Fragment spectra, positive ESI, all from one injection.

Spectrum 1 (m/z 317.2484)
(285.1237, 389),
(219.1385, 999) <C14H19O2+ (loss of C7H14)>,
(194.1186, 669),
(159.1172, 347) <C12H15+ (loss of C9H18O2)>,
(145.1017, 406) <C11H13+ (loss of C10H20O2)>,
(137.0604, 736) <C8H9O2+ (loss of C13H24)>,
(135.1174, 410) <C10H15+ (loss of C11H18O2)>,
(133.1018, 368) <C10H13+ (loss of C11H20O2)>,
(133.0654, 463) <C9H9O+ (loss of C12H24O)>,
(123.0809, 479) <C8H11O+ (loss of C13H22O)>,
(121.1016, 372) <C9H13+ (loss of C12H20O2)>,
(119.0859, 404) <C9H11+ (loss of C12H22O2)>,
(107.0859, 685) <C8H11+>,
(105.0702, 370) <C8H9+>,
(95.0857, 575) <C7H11+>,
(93.0701, 557) <C7H9+>,
(81.0702, 576) <C6H9+>,
(71.0859, 339) <C5H11+>
Annotation: Ion C21H33O2+, likely [M+H]+ of C21H32O2; structure open. (p = 0.73). It comes off at 217 s.

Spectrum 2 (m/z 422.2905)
(422.2908, 999) <C24H40NO5+ (precursor)>,
(389.2699, 42),
(371.2587, 96),
(353.2481, 161),
(335.2372, 37),
(325.2541, 28) <C23H33O+ (loss of CH7NO4)>,
(307.2428, 51) <C23H31+ (loss of CH9NO5)>,
(300.1842, 29),
(243.1382, 39),
(206.0820, 32) <C11H12NO3+>,
(180.1024, 60) <C10H14NO2+>,
(159.1172, 30) <C12H15+>,
(147.1175, 30) <C11H15+>,
(145.1017, 38) <C11H13+>,
(111.0558, 34),
(107.0859, 33) <C8H11+>,
(93.0701, 35) <C7H9+>,
(81.0702, 45) <C6H9+>
Annotation: Ion formula probably C24H40NO5+. A better scan would help confirm this. (p = 0.77). It comes off at 218 s.

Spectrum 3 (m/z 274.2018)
(256.1339, 325),
(228.1386, 312),
(228.1028, 174),
(212.1080, 157),
(189.0553, 999),
(161.0601, 184),
(147.1173, 233) <C11H15+ (loss of C3H13NO4)>,
(146.0606, 171),
(133.1018, 242) <C10H13+ (loss of C4H15NO4)>,
(123.0445, 139) <C7H7O2+ (loss of C7H21NO2)>,
(119.0860, 225) <C9H11+ (loss of C5H17NO4)>,
(112.0760, 179),
(105.0702, 298) <C8H9+ (loss of C6H19NO4)>,
(95.0857, 204) <C7H11+ (loss of C7H17NO4)>,
(93.0701, 178) <C7H9+ (loss of C7H19NO4)>,
(86.0968, 201),
(81.0702, 199) <C6H9+ (loss of C8H19NO4)>,
(67.0547, 139) <C5H7+>
Annotation: Ion formula probably C14H28NO4+. This spectrum alone may not be enough to confirm it. (p = 0.54). It comes off at 220 s.

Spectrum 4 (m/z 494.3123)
(376.2124, 464) <C21H30NO5+ (loss of C6H14O2)>,
(338.1241, 738) <C16H20NO7+ (loss of C11H24)>,
(330.2074, 372) <C20H28NO3+ (loss of C7H16O4)>,
(313.1804, 273),
(312.1964, 884),
(304.1913, 284) <C18H26NO3+ (loss of C9H18O4)>,
(287.1649, 459) <C18H23O3+>,
(277.2172, 391) <C18H29O2+>,
(258.1860, 246) <C17H24NO+>,
(245.1544, 323) <C16H21O2+>,
(182.0816, 276) <C9H12NO3+>,
(180.1025, 999) <C10H14NO2+>,
(165.0550, 279) <C9H9O3+>,
(151.1122, 297) <C10H15O+>,
(136.0761, 258) <C8H10NO+>,
(95.0857, 282) <C7H11+>,
(81.0702, 316) <C6H9+>,
(67.0547, 215) <C5H7+>
Annotation: Ion formula probably C27H44NO7+. This spectrum alone may not be enough to confirm it. (p = 0.70). It comes off at 222 s.

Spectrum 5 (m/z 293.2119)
(275.2013, 484) <C18H27O2+ (loss of H2O)>,
(168.1024, 999),
(157.0499, 374),
(135.1172, 203) <C10H15+ (loss of C8H14O3)>,
(133.1018, 270) <C10H13+ (loss of C8H16O3)>,
(121.1017, 302) <C9H13+ (loss of C9H16O3)>,
(119.0860, 212) <C9H11+ (loss of C9H18O3)>,
(109.1014, 211) <C8H13+ (loss of C10H16O3)>,
(108.0810, 329),
(107.0858, 372) <C8H11+ (loss of C10H18O3)>,
(105.0702, 255) <C8H9+ (loss of C10H20O3)>,
(95.0857, 349) <C7H11+ (loss of C11H18O3)>,
(93.0701, 296) <C7H9+>,
(83.0858, 260) <C6H11+>,
(81.0702, 397) <C6H9+>,
(69.0704, 195) <C5H9+>,
(67.0547, 226) <C5H7+>,
(55.0549, 240) <C4H7+>
Annotation: Composition C18H29O3+; not identified further. (p = 1.00). It comes off at 222 s.

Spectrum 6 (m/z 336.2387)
(220.1783, 151),
(219.1749, 999) <C15H23O+ (loss of CH11NO5)>,
(210.1131, 189),
(179.0709, 209) <C10H11O3+ (loss of C6H23NO3)>,
(158.1180, 736) <C8H16NO2+ (loss of C8H18O4)>,
(135.1175, 138) <C10H15+>,
(133.1017, 215) <C10H13+>,
(131.0862, 149) <C10H11+>,
(121.1016, 196) <C9H13+>,
(119.0862, 124) <C9H11+>,
(118.0867, 170),
(109.1016, 178) <C8H13+>,
(107.0859, 173) <C8H11+>,
(101.0600, 124) <C5H9O2+>,
(95.0857, 270) <C7H11+>,
(93.0701, 197) <C7H9+>,
(83.0495, 131) <C5H7O+>,
(81.0703, 218) <C6H9+>
Annotation: Ion formula probably C16H34NO6+. (p = 0.63). It comes off at 233 s.

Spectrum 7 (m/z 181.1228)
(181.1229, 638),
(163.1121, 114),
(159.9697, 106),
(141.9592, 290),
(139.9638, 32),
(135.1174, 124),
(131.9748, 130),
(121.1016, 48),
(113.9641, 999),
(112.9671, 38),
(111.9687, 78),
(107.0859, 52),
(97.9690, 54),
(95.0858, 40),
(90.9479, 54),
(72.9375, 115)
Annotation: Ion formula probably C11H17O2+. This spectrum alone may not be enough to confirm it. Much of the strong signal is not assigned to this ion. It comes off at 238 s.

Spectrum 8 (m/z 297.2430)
(279.2325, 890) <C18H31O2+ (loss of H2O)>,
(261.2218, 355) <C18H29O+ (loss of 2 H2O)>,
(149.1331, 253) <C11H17+ (loss of C7H16O3)>,
(147.1174, 208) <C11H15+ (loss of C7H18O3)>,
(135.1174, 194) <C10H15+ (loss of C8H18O3)>,
(133.1017, 272) <C10H13+ (loss of C8H20O3)>,
(123.1172, 322) <C9H15+ (loss of C9H18O3)>,
(121.1017, 404) <C9H13+ (loss of C9H20O3)>,
(113.0964, 370) <C7H13O+ (loss of C11H20O2)>,
(109.1015, 433) <C8H13+ (loss of C10H20O3)>,
(107.0858, 253) <C8H11+ (loss of C10H22O3)>,
(95.0858, 856) <C7H11+>,
(93.0702, 268) <C7H9+>,
(85.1014, 320) <C6H13+>,
(83.0859, 240) <C6H11+>,
(81.0702, 999) <C6H9+>,
(69.0703, 327) <C5H9+>,
(67.0547, 583) <C5H7+>
Annotation: A weak lead: FA 18:1;O2, C18H34O4, [M+H-H2O]+. (p = 0.54). It comes off at 240 s.

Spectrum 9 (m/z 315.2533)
(280.2361, 218),
(279.2326, 999) <C18H31O2+ (loss of 2 H2O)>,
(149.1328, 278) <C11H17+ (loss of C7H18O4)>,
(137.1329, 222) <C10H17+ (loss of C8H18O4)>,
(135.1173, 197) <C10H15+ (loss of C8H20O4)>,
(133.1017, 198) <C10H13+ (loss of C8H22O4)>,
(123.1172, 274) <C9H15+ (loss of C9H20O4)>,
(121.1017, 217) <C9H13+ (loss of C9H22O4)>,
(113.0963, 216) <C7H13O+>,
(109.1016, 408) <C8H13+>,
(107.0859, 209) <C8H11+>,
(105.0702, 267) <C8H9+>,
(95.0858, 858) <C7H11+>,
(93.0702, 241) <C7H9+>,
(85.1015, 262) <C6H13+>,
(81.0702, 927) <C6H9+>,
(69.0703, 203) <C5H9+>,
(67.0547, 542) <C5H7+>
Annotation: Ion C18H35O4+, likely [M+H]+ of C18H34O4; structure open. Likely class: Fatty Acyls. (p = 0.92). It comes off at 240 s.

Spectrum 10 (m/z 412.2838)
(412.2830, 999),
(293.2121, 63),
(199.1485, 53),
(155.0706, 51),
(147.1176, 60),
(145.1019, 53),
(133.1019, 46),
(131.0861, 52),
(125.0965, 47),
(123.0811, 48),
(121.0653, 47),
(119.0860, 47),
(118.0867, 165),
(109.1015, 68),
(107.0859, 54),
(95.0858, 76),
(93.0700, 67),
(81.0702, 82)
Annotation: Formula candidates: C19H43NO6P+ 0.61. The first would be C19H42NO6P as [M+H]+. Under C19H43NO6P+: peaks explained: 293.2121 C18H29O3+, 199.1485 C15H19+, 155.0706 C8H11O3+, 147.1176 C11H15+, 145.1019 C11H13+, 133.1019 C10H13+, 131.0861 C10H11+, 125.0965 C8H13O+, 123.0811 C8H11O+, 121.0653 C8H9O+, 119.0860 C9H11+, 118.0867 C5H12NO2+, 109.1015 C8H13+, 107.0859 C8H11+, 95.0858 C7H11+, 93.0700 C7H9+, 81.0702 C6H9+. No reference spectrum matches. It comes off at 253 s.

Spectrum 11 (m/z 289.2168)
(289.2167, 999) <C19H29O2+ (precursor)>,
(273.1858, 112) <C18H25O2+ (loss of CH4)>,
(271.2065, 143) <C19H27O+ (loss of H2O)>,
(215.1795, 151) <C16H23+ (loss of C3H6O2)>,
(193.1231, 87) <C12H17O2+ (loss of C7H12)>,
(175.1486, 154) <C13H19+ (loss of C6H10O2)>,
(166.0867, 136),
(164.1075, 467),
(147.1174, 146) <C11H15+ (loss of C8H14O2)>,
(133.1017, 105) <C10H13+ (loss of C9H16O2)>,
(121.1017, 146) <C9H13+ (loss of C10H16O2)>,
(119.0860, 114) <C9H11+ (loss of C10H18O2)>,
(109.1017, 104) <C8H13+ (loss of C11H16O2)>,
(107.0859, 409) <C8H11+ (loss of C11H18O2)>,
(105.0701, 97) <C8H9+ (loss of C11H20O2)>,
(95.0857, 129) <C7H11+ (loss of C12H18O2)>,
(90.9768, 103),
(81.0702, 133) <C6H9+>
Annotation: Composition C19H29O2+; not identified further. (p = 1.00). It comes off at 256 s.
Ranked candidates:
  Oxandrolone, CC12COC(=O)CC1CCC1C2CCC2(C)C1CCC2(C)O as [M+H-H2O]+, p=0.10
  16-alpha-hydroxyandrosterone, CC12CCC3C(CCC4CC(O)CCC43C)C1CC(O)C2=O as [M+H-H2O]+, p=0.07
  CC12CCC3C(CCC4CCCCC43C)C1CC(=O)C2=O as [M+H]+, p=0.07
  CC1(C)CCC2=C1CCC1C2CCC2CC(=O)OCC21C as [M+H]+, p=0.04
  CC12CCCC1C1CCC3CC(=O)CC(=O)C3(C)C1CC2 as [M+H]+, p=0.04
  none of these, p=0.68

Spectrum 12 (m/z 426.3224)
(373.2744, 367) <C24H37O3+ (loss of 2 H2O + NH3)>,
(356.2674, 220),
(355.2640, 999) <C24H35O2+ (loss of H9NO3)>,
(301.1552, 153),
(257.1655, 657),
(229.0712, 246),
(149.0966, 169) <C10H13O+>,
(145.1017, 128) <C11H13+>,
(135.1172, 151) <C10H15+>,
(133.1017, 137) <C10H13+>,
(131.1184, 310),
(121.1016, 128) <C9H13+>,
(114.0918, 249),
(109.1015, 137) <C8H13+>,
(95.0858, 208) <C7H11+>,
(93.0701, 135) <C7H9+>,
(85.0287, 138) <C4H5O2+>,
(81.0702, 147) <C6H9+>
Annotation: Ion formula probably C24H44NO5+. (p = 0.89). It comes off at 261 s.

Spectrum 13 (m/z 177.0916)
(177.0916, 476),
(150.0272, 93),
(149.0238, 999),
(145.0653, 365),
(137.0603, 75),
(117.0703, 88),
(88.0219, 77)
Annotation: Composition C11H13O2+; not identified further. Much of the strong signal is not assigned to this ion. It comes off at 263 s.

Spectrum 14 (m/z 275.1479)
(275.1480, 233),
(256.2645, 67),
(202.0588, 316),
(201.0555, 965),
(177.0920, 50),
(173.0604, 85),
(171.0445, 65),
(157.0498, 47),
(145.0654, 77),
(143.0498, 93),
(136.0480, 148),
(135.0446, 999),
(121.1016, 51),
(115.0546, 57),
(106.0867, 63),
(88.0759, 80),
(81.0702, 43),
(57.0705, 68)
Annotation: Ion formula probably C16H20NO3+. Likely class: Benzodioxoles. What was isolated is the M+1 isotope of that ion. (p = 0.89). It comes off at 269 s.

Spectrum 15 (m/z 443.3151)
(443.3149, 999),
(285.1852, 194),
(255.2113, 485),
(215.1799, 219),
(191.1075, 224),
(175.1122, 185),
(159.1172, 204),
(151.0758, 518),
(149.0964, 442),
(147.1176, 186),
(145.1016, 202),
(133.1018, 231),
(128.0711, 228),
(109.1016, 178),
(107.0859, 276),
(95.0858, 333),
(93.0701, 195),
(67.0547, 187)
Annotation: Fragments with one fitting formula: 159.1172 C12H15+, 149.0964 C10H13O+, 147.1176 C11H15+, 145.1016 C11H13+, 133.1018 C10H13+, 128.0711 C6H10NO2+, 109.1016 C8H13+, 107.0859 C8H11+, 95.0858 C7H11+, 93.0701 C7H9+, 67.0547 C5H7+. Formula: undetermined. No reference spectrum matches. It comes off at 273 s.

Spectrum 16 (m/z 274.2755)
(274.2746, 999) <C16H36NO2+ (precursor)>,
(256.2636, 69) <C16H34NO+ (loss of H2O)>,
(201.0556, 75),
(177.0917, 64),
(149.0966, 30),
(147.1173, 30),
(135.0445, 43),
(133.1018, 66),
(131.0861, 33),
(121.1015, 36) <C9H13+ (loss of C7H23NO2)>,
(119.0860, 31),
(106.0866, 51),
(105.0702, 42),
(99.0807, 85) <C6H11O+ (loss of C10H25NO)>,
(95.0857, 33) <C7H11+ (loss of C9H25NO2)>,
(88.0759, 61),
(81.0701, 49) <C6H9+ (loss of C10H27NO2)>,
(71.0860, 133) <C5H11+>
Annotation: Ion formula probably C16H36NO2+. A better scan would help confirm this. (p = 0.87). It comes off at 277 s.

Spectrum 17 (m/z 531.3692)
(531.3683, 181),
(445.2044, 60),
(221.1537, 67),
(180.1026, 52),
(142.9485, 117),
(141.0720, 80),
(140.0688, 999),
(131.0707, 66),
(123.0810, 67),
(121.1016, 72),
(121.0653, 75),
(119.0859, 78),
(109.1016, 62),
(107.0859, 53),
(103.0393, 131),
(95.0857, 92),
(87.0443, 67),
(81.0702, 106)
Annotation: Fragments with one fitting formula: 131.0707 C6H11O3+, 123.0810 C8H11O+, 121.1016 C9H13+, 121.0653 C8H9O+, 119.0859 C9H11+, 109.1016 C8H13+, 107.0859 C8H11+, 103.0393 C4H7O3+, 95.0857 C7H11+, 87.0443 C4H7O2+, 81.0702 C6H9+. Formula: undetermined. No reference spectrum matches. It comes off at 278 s.

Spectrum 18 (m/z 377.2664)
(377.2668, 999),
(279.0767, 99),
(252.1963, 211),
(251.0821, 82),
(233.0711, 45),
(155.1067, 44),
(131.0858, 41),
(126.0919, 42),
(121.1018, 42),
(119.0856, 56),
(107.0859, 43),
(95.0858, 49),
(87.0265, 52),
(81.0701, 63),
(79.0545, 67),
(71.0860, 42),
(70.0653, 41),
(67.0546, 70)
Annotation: Fragments with one fitting formula: 155.1067 C9H15O2+, 131.0858 C10H11+, 126.0919 C7H12NO+, 121.1018 C9H13+, 119.0856 C9H11+, 107.0859 C8H11+, 95.0858 C7H11+, 81.0701 C6H9+, 79.0545 C6H7+, 71.0860 C5H11+, 70.0653 C4H8N+, 67.0546 C5H7+. Often a marker: 70.0653 (proline immonium); isomers are possible. Formula: undetermined. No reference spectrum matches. It comes off at 284 s.

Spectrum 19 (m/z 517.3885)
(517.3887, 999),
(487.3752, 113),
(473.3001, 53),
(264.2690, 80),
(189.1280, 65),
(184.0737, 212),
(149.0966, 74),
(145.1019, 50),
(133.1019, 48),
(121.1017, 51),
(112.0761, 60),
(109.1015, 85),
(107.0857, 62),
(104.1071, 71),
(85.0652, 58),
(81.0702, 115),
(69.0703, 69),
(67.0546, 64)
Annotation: Fragments with one fitting formula: 149.0966 C10H13O+, 145.1019 C11H13+, 133.1019 C10H13+, 121.1017 C9H13+, 112.0761 C6H10NO+, 109.1015 C8H13+, 107.0857 C8H11+, 104.1071 C5H14NO+, 85.0652 C5H9O+, 81.0702 C6H9+, 69.0703 C5H9+, 67.0546 C5H7+. Often a marker: 104.1071 (choline); isomers are possible. Formula: undetermined. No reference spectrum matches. It comes off at 288 s.

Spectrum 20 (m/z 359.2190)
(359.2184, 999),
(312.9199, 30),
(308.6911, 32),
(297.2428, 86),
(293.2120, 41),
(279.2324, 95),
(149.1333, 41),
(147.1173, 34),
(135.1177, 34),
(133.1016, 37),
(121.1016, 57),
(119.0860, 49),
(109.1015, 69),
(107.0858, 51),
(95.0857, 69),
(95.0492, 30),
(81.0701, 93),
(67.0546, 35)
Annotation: Fragments with one fitting formula: 149.1333 C11H17+, 147.1173 C11H15+, 135.1177 C10H15+, 133.1016 C10H13+, 121.1016 C9H13+, 119.0860 C9H11+, 109.1015 C8H13+, 107.0858 C8H11+, 95.0857 C7H11+, 95.0492 C6H7O+, 81.0701 C6H9+, 67.0546 C5H7+. Formula: undetermined. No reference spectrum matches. It comes off at 290 s.

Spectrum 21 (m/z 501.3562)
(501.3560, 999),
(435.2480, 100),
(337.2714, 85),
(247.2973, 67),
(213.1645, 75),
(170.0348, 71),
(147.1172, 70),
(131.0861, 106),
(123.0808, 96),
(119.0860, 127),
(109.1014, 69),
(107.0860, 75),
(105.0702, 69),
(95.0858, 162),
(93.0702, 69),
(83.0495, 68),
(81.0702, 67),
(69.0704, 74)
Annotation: Fragments with one fitting formula: 147.1172 C11H15+, 131.0861 C10H11+, 123.0808 C8H11O+, 119.0860 C9H11+, 109.1014 C8H13+, 107.0860 C8H11+, 105.0702 C8H9+, 95.0858 C7H11+, 93.0702 C7H9+, 83.0495 C5H7O+, 81.0702 C6H9+, 69.0704 C5H9+. Formula candidates: C29H50NaO5+ 0.09. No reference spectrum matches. It comes off at 291 s.

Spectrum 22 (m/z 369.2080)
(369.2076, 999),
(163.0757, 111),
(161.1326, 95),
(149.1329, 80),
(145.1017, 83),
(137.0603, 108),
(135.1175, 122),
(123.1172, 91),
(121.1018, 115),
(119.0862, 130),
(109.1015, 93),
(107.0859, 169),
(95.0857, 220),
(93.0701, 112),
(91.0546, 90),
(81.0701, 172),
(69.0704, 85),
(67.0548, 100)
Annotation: Fragments with one fitting formula: 161.1326 C12H17+, 149.1329 C11H17+, 145.1017 C11H13+, 137.0603 C8H9O2+, 135.1175 C10H15+, 123.1172 C9H15+, 121.1018 C9H13+, 119.0862 C9H11+, 109.1015 C8H13+, 107.0859 C8H11+, 95.0857 C7H11+, 93.0701 C7H9+, 91.0546 C7H7+, 81.0701 C6H9+, 69.0704 C5H9+, 67.0548 C5H7+. Often a marker: 91.0546 (benzyl or tropylium); isomers are possible. Formula: undetermined. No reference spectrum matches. It comes off at 293 s.

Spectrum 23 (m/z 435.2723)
(435.2729, 878) <C23H40NaO6+ (precursor)>,
(375.2507, 118) <C21H36NaO4+ (loss of C2H4O2)>,
(327.2686, 311),
(309.2581, 375),
(199.1488, 109) <C15H19+>,
(194.0897, 175),
(193.0868, 999) <C11H13O3+>,
(165.0914, 119) <C10H13O2+>,
(151.0759, 111) <C9H11O2+>,
(149.0239, 94) <C8H5O3+>,
(135.1174, 89) <C10H15+>,
(133.0653, 120) <C9H9O+>,
(119.0861, 96) <C9H11+>,
(109.1016, 142) <C8H13+>,
(105.0702, 138) <C8H9+>,
(95.0858, 147) <C7H11+>,
(93.0701, 100) <C7H9+>,
(81.0702, 160) <C6H9+>
Annotation: Ion formula probably C23H40NaO6+. A better scan would help confirm this. (p = 0.77). It comes off at 304 s.

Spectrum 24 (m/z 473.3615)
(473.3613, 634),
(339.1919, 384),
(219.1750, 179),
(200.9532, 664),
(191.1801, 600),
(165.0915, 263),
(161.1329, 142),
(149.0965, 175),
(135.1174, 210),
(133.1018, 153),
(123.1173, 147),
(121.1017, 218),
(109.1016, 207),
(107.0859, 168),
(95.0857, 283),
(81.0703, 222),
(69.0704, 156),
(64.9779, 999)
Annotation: Fragments with one fitting formula: 161.1329 C12H17+, 149.0965 C10H13O+, 135.1174 C10H15+, 133.1018 C10H13+, 123.1173 C9H15+, 121.1017 C9H13+, 109.1016 C8H13+, 107.0859 C8H11+, 95.0857 C7H11+, 81.0703 C6H9+, 69.0704 C5H9+. Formula: undetermined. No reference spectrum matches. It comes off at 309 s.

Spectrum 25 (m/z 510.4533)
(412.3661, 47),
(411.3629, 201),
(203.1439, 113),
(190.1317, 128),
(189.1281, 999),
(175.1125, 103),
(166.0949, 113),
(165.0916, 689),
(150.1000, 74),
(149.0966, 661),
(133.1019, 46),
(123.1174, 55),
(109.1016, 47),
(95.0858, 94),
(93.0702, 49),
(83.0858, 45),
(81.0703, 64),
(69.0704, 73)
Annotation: Formula candidates: C31H60NO4+ 0.84. Under C31H60NO4+: fragment formulas: 411.3629 C29H47O+, 203.1439 C14H19O+, 189.1281 C13H17O+, 175.1125 C12H15O+, 165.0916 C10H13O2+, 149.0966 C10H13O+, 133.1019 C10H13+, 123.1174 C9H15+, 109.1016 C8H13+, 95.0858 C7H11+, 93.0702 C7H9+, 83.0858 C6H11+, 81.0703 C6H9+, 69.0704 C5H9+. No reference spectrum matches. It comes off at 317 s.

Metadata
Organism: Homo sapiens
Acquired on: Q Exactive
Run details: material: feces; method: Q Exactive, C18 reverse phase, positive mode; extract: methanol-water (1:1); material form: lyophilized; treatment: vegan diet
Data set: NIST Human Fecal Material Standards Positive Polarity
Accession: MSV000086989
